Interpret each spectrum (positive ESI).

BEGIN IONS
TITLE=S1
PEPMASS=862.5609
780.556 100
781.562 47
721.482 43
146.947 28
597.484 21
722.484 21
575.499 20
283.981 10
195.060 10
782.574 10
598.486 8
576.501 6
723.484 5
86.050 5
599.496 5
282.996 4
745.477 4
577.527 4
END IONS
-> Ion formula probably C48H81NO10P+. This spectrum alone may not be enough to confirm it. tR 6.3 min.
Annotated peaks: 146.947 = C3O5P+; 575.499 = C37H67O4+; 721.482 = C41H70O8P+; 780.556 = C44H79NO8P+ (C4H2O2 lost)

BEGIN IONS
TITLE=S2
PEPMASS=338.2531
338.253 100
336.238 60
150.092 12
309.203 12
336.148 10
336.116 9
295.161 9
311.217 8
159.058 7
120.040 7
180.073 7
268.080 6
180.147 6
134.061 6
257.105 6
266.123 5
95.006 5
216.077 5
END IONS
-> Ion formula probably C20H36NOS+. This scan alone may not settle the call. tR 4.5 min.

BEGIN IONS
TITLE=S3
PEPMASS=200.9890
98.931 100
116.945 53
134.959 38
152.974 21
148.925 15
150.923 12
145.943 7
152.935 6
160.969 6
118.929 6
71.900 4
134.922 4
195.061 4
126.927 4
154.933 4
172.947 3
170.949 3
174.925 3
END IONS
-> Reads as inorganic or metal-containing ion. tR 10.0 min.

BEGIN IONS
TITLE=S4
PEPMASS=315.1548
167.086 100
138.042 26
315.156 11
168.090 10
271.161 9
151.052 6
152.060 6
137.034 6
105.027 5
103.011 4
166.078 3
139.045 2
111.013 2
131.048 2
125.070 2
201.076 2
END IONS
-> Tentative formulas, best first: C14H23N2O6+ (score 0.26, explains 54%). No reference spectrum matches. tR 4.1 min.

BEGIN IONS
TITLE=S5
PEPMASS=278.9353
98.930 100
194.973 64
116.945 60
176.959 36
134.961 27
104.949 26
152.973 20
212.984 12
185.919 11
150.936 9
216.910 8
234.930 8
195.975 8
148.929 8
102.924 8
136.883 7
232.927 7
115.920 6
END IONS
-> Reads as inorganic or metal-containing ion. tR 9.6 min.

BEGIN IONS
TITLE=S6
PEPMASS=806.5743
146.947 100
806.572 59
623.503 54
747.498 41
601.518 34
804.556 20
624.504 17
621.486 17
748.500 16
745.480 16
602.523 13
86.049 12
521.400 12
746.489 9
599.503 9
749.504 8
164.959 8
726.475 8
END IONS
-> Ion formula probably C46H81NO8P+. tR 6.9 min.
Annotated peaks: 146.947 = C3O5P+; 164.959 = C3H2O6P+; 599.503 = C39H67O4+; 601.518 = C39H69O4+; 747.498 = C43H72O8P+ (C3H9N lost); 806.572 = C46H81NO8P+ (precursor)

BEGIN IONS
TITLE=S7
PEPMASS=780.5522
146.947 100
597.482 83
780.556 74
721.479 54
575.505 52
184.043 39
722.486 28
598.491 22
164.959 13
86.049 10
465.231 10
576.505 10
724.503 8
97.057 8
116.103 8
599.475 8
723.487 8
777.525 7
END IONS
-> Ion formula probably C42H80NNaO8P+. Likely class: Glycerophospholipids. tR 7.5 min.
Annotated peaks: 146.947 = CHNaO5P+; 164.959 = C3H2O6P+; 598.491 = C33H70NNaO4P+; 721.479 = C39H71NaO8P+ (C3H9N lost); 722.486 = C39H72NaO8P+•; 780.556 = C42H80NNaO8P+ (precursor)

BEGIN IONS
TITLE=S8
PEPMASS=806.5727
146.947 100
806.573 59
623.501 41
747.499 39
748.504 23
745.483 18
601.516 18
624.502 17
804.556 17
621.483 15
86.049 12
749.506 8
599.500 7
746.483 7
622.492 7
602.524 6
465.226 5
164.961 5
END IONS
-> Ion formula probably C46H81NO8P+. tR 9.2 min.
Annotated peaks: 599.500 = C39H67O4+; 601.516 = C39H69O4+; 602.524 = C35H73NO4P+; 621.483 = C34H70O7P+; 747.499 = C43H72O8P+ (C3H9N lost); 748.504 = C43H73O8P+•; 806.573 = C46H81NO8P+ (precursor)

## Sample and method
Mass spectrometer: impact HD
Study design: Bacterial strains (Paenibacillus peoriae, Pseudomonas fluorescens and an unknown Paenibacillus) were grown on ground coffee and sampled over a time course of 0 to 7 days. Coffee without inoculum serves as a matrix control.
Sample: run type: medium control; extract: 50% methanol in water; material: ground coffee culture extract; time: day 2
Data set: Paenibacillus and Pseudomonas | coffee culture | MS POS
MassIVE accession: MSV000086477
